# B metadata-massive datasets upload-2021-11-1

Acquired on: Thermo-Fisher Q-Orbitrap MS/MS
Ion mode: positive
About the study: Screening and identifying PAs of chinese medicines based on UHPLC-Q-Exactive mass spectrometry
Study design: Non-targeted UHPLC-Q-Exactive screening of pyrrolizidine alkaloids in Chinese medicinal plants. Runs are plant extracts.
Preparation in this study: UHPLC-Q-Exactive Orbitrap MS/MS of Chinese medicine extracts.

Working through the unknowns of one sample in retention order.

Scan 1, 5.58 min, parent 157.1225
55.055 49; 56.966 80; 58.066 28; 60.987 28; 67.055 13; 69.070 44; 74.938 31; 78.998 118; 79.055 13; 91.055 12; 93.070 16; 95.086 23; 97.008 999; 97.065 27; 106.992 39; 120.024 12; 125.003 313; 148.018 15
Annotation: Tentative composition C9H17O2+. Much of the strong signal is not assigned to this ion.

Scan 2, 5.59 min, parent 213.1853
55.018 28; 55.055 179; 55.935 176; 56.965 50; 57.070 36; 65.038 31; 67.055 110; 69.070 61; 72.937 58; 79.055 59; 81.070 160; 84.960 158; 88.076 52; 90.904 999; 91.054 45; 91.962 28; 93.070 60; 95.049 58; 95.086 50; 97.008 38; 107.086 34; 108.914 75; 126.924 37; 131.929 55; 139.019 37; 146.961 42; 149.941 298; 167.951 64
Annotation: Ion C13H25O2+, likely [M+H]+ of C13H24O2; structure open. Much of the strong signal is not assigned to this ion.

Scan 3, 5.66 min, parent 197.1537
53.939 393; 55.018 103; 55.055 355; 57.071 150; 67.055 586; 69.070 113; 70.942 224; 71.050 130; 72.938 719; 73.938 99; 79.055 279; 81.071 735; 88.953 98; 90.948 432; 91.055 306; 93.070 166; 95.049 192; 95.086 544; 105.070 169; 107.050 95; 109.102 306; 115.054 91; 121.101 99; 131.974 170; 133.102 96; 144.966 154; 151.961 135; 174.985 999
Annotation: The ion is C12H21O2+.
Annotated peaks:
  55.018 = C3H3O+ loss of C9H18O
  55.055 = C4H7+ loss of C8H14O2
  57.071 = C4H9+ loss of C8H12O2
  67.055 = C5H7+ loss of C7H14O2
  69.070 = C5H9+ loss of C7H12O2
  71.050 = C4H7O+ loss of C8H14O
  79.055 = C6H7+ loss of C6H14O2
  81.071 = C6H9+ loss of C6H12O2
  91.055 = C7H7+ loss of C5H14O2
  93.070 = C7H9+ loss of C5H12O2
  95.049 = C6H7O+ loss of C6H14O
  95.086 = C7H11+ loss of C5H10O2
  105.070 = C8H9+ loss of C4H12O2
  107.050 = C7H7O+ loss of C5H14O
  109.102 = C8H13+ loss of C4H8O2
  121.101 = C9H13+ loss of C3H8O2
  133.102 = C10H13+ loss of C2H8O2

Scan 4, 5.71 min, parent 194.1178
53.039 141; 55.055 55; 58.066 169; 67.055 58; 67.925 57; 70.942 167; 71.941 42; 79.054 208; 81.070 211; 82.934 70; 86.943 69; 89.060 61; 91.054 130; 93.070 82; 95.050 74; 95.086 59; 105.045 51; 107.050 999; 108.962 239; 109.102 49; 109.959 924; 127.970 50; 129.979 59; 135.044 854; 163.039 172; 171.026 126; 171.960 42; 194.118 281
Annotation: Ion C11H16NO2+, likely [M+H]+ of C11H15NO2; structure open.
Annotated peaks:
  53.039 = C4H5+ loss of C7H11NO2
  55.055 = C4H7+ loss of C7H9NO2
  58.066 = C3H8N+ loss of C8H8O2
  67.055 = C5H7+ loss of C6H9NO2
  79.054 = C6H7+ loss of C5H9NO2
  81.070 = C6H9+ loss of C5H7NO2
  91.054 = C7H7+ loss of C4H9NO2
  93.070 = C7H9+ loss of C4H7NO2
  95.050 = C6H7O+ loss of C5H9NO
  95.086 = C7H11+ loss of C4H5NO2
  107.050 = C7H7O+ loss of C4H9NO
  109.102 = C8H13+ loss of C3H3NO2
  135.044 = C8H7O2+ loss of C3H9N
  194.118 = precursor

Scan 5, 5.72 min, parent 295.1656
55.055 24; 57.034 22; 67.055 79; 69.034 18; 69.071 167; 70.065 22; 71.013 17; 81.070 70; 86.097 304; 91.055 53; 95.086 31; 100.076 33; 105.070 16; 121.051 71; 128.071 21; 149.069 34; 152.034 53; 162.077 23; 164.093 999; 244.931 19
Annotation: Small ions: 164.093 C7H10N5+, 121.051 C5H5N4+, 91.055 C7H7+, 86.097 C5H12N+, 81.070 C6H9+, 67.055 C5H7+. Often a marker: 86.097 (leucine or isoleucine immonium); isomers are possible.

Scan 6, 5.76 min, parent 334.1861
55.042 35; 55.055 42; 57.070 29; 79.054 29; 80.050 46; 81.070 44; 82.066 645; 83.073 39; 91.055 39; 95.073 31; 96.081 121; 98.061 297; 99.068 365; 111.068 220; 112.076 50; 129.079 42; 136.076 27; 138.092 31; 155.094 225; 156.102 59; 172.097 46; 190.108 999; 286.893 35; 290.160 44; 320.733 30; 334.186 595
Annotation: Candidate ion formulas, none certain: C15H28NO7+ 0.85. If C15H28NO7+: peaks explained: 290.160 C13H24NO6+, 190.108 C8H16NO4+, 172.097 C8H14NO3+, 156.102 C8H14NO2+, 81.070 C6H9+, 55.055 C4H7+.

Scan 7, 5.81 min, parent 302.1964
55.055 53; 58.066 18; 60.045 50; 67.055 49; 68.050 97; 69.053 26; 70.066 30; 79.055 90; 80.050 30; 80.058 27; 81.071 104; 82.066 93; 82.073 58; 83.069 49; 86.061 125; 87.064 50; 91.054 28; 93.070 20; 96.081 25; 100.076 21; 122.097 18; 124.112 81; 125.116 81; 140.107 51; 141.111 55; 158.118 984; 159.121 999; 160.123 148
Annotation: Ion C15H28NO5+, likely [M+H]+ of C15H27NO5; structure open.
Annotated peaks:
  55.055 = C4H7+
  60.045 = C2H6NO+
  67.055 = C5H7+
  68.050 = C4H6N+
  79.055 = C6H7+
  81.071 = C6H9+
  82.066 = C5H8N+
  86.061 = C4H8NO+
  124.112 = C8H14N+ loss of C7H14O5
  140.107 = C8H14NO+ loss of C7H14O4
  158.118 = C8H16NO2+ loss of C7H12O3

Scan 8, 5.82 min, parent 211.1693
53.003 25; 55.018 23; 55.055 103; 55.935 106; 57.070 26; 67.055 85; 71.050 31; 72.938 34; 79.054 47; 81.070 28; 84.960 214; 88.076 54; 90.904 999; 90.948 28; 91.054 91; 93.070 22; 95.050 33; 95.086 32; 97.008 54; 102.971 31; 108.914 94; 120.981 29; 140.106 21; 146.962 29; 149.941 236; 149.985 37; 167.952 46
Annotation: Ion C13H23O2+, likely [M+H]+ of C13H22O2; structure open. Much of the strong signal is not assigned to this ion.

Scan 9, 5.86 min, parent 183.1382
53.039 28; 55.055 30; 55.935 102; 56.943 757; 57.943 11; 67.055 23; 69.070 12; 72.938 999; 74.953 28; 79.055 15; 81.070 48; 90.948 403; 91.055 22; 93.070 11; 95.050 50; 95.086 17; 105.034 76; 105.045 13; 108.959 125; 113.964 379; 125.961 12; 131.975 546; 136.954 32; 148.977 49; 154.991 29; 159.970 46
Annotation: Tentative composition C11H19O2+. The call may need more than this one scan. Much of the strong signal is not assigned to this ion.

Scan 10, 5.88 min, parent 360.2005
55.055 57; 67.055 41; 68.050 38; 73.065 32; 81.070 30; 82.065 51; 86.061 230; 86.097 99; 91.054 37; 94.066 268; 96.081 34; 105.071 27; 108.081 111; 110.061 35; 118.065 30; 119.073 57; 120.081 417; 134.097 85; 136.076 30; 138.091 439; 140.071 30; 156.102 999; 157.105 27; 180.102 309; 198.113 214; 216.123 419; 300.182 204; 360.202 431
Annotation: Tentative composition C17H30NO7+.
Annotated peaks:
  55.055 = C4H7+
  67.055 = C5H7+
  82.065 = C5H8N+
  86.061 = C4H8NO+
  86.097 = C5H12N+
  94.066 = C6H8N+
  108.081 = C7H10N+
  120.081 = C8H10N+
  134.097 = C9H12N+
  138.091 = C8H12NO+
  156.102 = C8H14NO2+
  180.102 = C10H14NO2+ loss of C7H16O5
  198.113 = C10H16NO3+ loss of C7H14O4
  216.123 = C10H18NO4+ loss of C7H12O3
  300.182 = C15H26NO5+ loss of C2H4O2
  360.202 = precursor

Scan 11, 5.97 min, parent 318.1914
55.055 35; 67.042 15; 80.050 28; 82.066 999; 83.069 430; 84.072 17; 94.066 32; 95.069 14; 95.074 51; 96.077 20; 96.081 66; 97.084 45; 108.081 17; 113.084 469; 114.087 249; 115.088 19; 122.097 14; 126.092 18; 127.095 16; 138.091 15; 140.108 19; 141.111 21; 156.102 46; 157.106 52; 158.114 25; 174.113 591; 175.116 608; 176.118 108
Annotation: [M+H]+ of C15H27NO6; a weak lead is CC(C)C(O)(C(=O)OCC1CC[N+]2([O-])CCC(O)C12)C(C)O or something close to it.
Annotated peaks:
  82.066 = C5H8N+
  96.081 = C6H10N+
  156.102 = C8H14NO2+ loss of C7H14O4
  174.113 = C8H16NO3+ loss of C7H12O3
Candidates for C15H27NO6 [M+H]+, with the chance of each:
  CC(C)C(O)(C(=O)OCC1CC[N+]2([O-])CCC(O)C12)C(C)O, p=30%
  CC(C)C(O)(C(=O)OC1CC[N+]2([O-])CCC(CO)C12)C(C)O, p=15%
  not listed, p=55%

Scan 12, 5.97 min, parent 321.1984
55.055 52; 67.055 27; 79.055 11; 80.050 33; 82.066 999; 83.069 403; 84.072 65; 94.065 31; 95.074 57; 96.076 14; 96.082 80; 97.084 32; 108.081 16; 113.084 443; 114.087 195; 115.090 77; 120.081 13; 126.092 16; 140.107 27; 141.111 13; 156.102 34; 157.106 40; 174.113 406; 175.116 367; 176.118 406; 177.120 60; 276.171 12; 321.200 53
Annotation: Small ions: 82.066 C5H8N+.

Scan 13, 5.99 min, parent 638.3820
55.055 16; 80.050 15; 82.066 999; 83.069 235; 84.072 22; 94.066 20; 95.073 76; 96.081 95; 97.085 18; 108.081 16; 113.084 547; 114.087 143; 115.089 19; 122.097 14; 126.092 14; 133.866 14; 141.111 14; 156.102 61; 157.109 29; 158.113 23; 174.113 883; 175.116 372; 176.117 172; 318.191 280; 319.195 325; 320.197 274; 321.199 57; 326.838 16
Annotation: Small ions: 174.113 C8H16NO3+, 96.081 C6H10N+.

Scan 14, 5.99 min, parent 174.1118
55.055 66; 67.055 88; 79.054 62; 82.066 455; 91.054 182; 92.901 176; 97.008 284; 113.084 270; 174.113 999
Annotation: Small ions: 67.055 C5H7+, 55.055 C4H7+.

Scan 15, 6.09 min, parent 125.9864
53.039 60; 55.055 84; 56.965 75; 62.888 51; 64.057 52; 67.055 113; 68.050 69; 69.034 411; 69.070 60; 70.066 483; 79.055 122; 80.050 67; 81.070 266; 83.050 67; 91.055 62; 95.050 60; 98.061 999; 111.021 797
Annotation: Not annotated.

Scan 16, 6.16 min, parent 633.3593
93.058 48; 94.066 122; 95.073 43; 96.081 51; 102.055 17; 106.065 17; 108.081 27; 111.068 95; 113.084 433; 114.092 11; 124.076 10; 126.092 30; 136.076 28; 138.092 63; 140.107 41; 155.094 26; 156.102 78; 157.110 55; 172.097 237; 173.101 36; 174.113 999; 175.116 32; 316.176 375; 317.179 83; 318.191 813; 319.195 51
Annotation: Candidate ion formulas, none certain: C30H53N2O12+ 0.14. Small ions: 174.113 C8H16NO3+, 172.097 C8H14NO3+, 156.102 C8H14NO2+, 138.092 C8H12NO+, 96.081 C6H10N+, 94.066 C6H8N+.

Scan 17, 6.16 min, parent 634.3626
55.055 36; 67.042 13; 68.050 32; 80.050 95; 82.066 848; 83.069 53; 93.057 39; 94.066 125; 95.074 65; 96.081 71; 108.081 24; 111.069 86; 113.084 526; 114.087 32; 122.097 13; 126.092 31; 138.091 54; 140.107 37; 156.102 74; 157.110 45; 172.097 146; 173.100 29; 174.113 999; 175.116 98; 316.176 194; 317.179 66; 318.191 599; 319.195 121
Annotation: Small ions: 174.113 C8H16NO3+, 172.097 C8H14NO3+, 156.102 C8H14NO2+, 138.091 C8H12NO+, 96.081 C6H10N+, 94.066 C6H8N+, 82.066 C5H8N+, 80.050 C5H6N+.

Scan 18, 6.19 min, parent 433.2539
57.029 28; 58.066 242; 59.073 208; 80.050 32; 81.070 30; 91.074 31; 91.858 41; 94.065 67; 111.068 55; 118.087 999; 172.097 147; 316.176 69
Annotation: Candidate ion formulas, none certain: C20H37N2O8+ 0.11. Small ions: 172.097 C8H14NO3+, 118.087 C5H12NO2+, 94.065 C6H8N+.

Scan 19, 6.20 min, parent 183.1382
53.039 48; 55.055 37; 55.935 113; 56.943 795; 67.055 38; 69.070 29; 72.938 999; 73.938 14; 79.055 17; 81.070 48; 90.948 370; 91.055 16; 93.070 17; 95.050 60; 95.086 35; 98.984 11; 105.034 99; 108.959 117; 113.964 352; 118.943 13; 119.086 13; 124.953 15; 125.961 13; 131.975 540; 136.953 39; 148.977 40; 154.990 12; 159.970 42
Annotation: Tentative composition C11H19O2+. The call may need more than this one scan. Much of the strong signal is not assigned to this ion.
